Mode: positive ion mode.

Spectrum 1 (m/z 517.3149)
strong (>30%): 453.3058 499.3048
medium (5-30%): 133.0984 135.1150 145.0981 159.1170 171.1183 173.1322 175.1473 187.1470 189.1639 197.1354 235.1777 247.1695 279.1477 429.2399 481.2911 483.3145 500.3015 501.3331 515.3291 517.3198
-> Ion formula C30H45O7+; adduct and structure open. A better scan would help confirm this. tR 5.3 min.

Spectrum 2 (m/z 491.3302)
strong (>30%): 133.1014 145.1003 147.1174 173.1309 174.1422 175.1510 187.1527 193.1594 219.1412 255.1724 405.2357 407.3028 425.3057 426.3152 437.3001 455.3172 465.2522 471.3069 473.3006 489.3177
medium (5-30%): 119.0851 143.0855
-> Mass differences fit 3 H2O to 437.3001. Small ions: 147.1174 C11H15+, 143.0855 C11H11+, 133.1014 C10H13+, 119.0851 C9H11+. No confident formula. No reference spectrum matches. tR 5.2 min.

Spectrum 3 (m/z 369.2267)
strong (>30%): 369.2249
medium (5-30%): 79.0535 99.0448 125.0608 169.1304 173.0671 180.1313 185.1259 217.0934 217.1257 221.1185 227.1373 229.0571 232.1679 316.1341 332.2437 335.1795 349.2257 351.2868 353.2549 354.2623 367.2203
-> Ion formula probably C18H34NaO6+. Another ion of the same compound would help confirm this. tR 4.7 min.

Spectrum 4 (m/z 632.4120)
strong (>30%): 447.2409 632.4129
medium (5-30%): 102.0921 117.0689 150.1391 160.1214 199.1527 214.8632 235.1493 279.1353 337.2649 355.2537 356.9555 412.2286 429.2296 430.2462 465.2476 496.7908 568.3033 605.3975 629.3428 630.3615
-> Small ions: 102.0921 C5H12NO+. No confident formula. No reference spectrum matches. tR 5.3 min.

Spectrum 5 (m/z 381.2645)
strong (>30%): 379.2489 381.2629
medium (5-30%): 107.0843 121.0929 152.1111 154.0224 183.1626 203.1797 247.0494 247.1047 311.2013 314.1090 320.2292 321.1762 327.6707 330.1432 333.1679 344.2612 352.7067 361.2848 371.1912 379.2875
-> Ion formula probably C22H37O5+. tR 6.0 min.

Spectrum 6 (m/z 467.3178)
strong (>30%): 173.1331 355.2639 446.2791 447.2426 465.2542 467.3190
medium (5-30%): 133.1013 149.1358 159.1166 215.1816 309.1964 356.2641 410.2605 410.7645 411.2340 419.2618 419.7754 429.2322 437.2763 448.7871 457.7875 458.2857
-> Small ions: 173.1331 C13H17+, 159.1166 C12H15+, 133.1013 C10H13+. No confident formula. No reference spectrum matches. tR 5.1 min.

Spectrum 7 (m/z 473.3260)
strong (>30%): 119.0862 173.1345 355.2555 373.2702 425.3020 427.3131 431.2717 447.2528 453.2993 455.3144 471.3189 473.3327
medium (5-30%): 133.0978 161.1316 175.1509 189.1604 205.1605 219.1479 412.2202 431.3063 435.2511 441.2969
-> Mass differences fit H2O to 455.3144. Small ions: 119.0862 C9H11+. No confident formula. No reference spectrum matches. tR 5.1 min.

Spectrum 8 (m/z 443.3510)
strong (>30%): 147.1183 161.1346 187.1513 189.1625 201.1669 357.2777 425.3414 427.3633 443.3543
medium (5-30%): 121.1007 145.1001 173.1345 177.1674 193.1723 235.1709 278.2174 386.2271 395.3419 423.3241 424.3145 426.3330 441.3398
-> Ion formula probably C29H47O3+. Much of the strong signal is not assigned to this ion. tR 6.7 min.

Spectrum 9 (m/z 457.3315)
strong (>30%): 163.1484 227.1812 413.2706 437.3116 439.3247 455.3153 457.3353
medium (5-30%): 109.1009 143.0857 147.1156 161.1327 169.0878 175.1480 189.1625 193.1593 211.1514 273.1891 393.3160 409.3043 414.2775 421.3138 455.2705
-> Mass differences fit CH2O2 + H2O to 393.3160. Small ions: 163.1484 C12H19+, 161.1327 C12H17+, 143.0857 C11H11+, 109.1009 C8H13+. No confident formula. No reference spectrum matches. tR 6.2 min.

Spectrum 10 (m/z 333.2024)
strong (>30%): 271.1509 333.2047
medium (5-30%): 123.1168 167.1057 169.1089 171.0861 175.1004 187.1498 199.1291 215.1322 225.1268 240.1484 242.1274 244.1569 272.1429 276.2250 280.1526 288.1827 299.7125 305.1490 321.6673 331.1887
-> Small ions: 123.1168 C9H15+. No confident formula. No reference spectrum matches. tR 5.6 min.

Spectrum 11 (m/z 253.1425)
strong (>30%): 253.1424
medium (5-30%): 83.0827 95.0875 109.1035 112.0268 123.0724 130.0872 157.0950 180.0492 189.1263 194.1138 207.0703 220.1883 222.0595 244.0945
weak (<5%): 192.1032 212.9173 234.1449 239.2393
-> Ion formula probably C12H22NaO4+. Another ion of the same compound would help confirm this. tR 4.8 min.

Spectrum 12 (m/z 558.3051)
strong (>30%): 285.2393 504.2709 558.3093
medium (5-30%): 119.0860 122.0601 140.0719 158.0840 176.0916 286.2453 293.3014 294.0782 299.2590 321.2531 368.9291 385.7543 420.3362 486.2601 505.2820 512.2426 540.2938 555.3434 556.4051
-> Mass differences fit H2O to 540.2938. Small ions: 119.0860 C9H11+. No confident formula. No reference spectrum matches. tR 6.5 min.

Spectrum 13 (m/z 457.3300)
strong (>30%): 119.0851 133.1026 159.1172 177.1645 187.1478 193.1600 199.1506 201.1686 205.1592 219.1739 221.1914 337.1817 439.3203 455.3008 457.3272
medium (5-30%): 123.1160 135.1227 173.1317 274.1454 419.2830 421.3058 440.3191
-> Mass differences fit H2O to 439.3203. Small ions: 159.1172 C12H15+, 119.0851 C9H11+. No confident formula. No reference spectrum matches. tR 5.2 min.

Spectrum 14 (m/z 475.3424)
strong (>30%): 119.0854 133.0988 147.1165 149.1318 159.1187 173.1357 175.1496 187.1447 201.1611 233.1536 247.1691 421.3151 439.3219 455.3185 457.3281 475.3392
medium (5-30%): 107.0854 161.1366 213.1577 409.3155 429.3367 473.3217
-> Mass differences fit 2 H2O to 439.3219, CH2O2 to 429.3367. Small ions: 149.1318 C11H17+, 147.1165 C11H15+, 119.0854 C9H11+, 107.0854 C8H11+. No confident formula. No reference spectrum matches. tR 6.2 min.

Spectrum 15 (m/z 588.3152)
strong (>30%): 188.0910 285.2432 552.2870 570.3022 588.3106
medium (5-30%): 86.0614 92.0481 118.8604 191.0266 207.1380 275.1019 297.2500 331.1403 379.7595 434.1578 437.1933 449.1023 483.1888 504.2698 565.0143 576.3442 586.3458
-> No confident formula. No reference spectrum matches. tR 6.5 min.

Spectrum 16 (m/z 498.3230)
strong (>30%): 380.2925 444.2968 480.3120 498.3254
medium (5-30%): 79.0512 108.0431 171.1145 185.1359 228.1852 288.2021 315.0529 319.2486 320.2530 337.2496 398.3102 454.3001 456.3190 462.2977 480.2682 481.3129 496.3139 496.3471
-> Ion formula probably C27H48NO5S+. A better scan would help confirm this. tR 4.8 min.

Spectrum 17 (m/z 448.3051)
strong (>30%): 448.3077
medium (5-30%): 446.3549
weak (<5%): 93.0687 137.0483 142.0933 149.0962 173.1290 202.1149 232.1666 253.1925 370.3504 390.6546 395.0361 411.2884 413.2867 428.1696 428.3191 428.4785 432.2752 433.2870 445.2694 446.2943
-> Ion formula probably C26H42NO5+. A better scan would help confirm this. tR 4.9 min.

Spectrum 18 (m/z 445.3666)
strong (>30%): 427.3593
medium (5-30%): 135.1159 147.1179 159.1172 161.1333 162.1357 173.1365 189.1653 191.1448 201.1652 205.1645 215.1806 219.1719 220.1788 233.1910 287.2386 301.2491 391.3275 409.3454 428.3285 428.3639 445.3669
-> Ion formula probably C29H49O3+. (p = 0.84). tR 6.9 min.
Peak formulas, by exact mass: 445.3669 = precursor; 427.3593 = C29H47O2+ (H2O lost); 409.3454 = C29H45O+ (2 H2O lost); 287.2386 = C20H31O+; 233.1910 = C16H25O+; 215.1806 = C16H23+; 201.1652 = C15H21+; 161.1333 = C12H17+; 159.1172 = C12H15+; 147.1179 = C11H15+

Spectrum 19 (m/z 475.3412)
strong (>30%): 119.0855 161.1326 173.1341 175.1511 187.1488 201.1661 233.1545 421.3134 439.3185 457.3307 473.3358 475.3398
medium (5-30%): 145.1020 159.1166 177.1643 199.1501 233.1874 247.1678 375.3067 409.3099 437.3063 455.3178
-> C29H47O5+; most likely C29H46O5 as [M+H]+. No structure assigned. tR 5.6 min.

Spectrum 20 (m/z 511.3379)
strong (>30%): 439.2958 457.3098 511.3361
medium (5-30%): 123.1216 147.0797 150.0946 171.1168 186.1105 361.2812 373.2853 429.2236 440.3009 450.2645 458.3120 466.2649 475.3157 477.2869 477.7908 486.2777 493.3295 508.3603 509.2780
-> Ion formula probably C27H47N2O7+. A better scan would help confirm this. tR 5.0 min.

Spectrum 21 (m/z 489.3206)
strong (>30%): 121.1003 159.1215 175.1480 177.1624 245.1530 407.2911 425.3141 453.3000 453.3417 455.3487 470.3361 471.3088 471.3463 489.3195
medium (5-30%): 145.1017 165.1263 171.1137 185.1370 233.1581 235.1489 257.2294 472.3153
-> Ion formula probably C29H45O6+. tR 5.7 min.

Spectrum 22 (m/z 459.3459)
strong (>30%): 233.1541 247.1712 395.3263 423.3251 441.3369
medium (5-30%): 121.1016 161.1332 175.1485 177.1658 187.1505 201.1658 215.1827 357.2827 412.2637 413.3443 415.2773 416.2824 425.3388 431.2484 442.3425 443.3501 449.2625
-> Ion formula C29H47O4+; adduct and structure open. tR 6.8 min.

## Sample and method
Source: Mus musculus
Instrument: maXis
Strain: C57Bl/6
Extract: ethanol-water (9:1)
Antibiotics: none
Health: NASH, CD8KO
Genotype: Cd8a knockout
Method: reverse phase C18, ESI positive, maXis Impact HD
Material: feces
Treatment: normal chow diet
Time: 6 months
Project: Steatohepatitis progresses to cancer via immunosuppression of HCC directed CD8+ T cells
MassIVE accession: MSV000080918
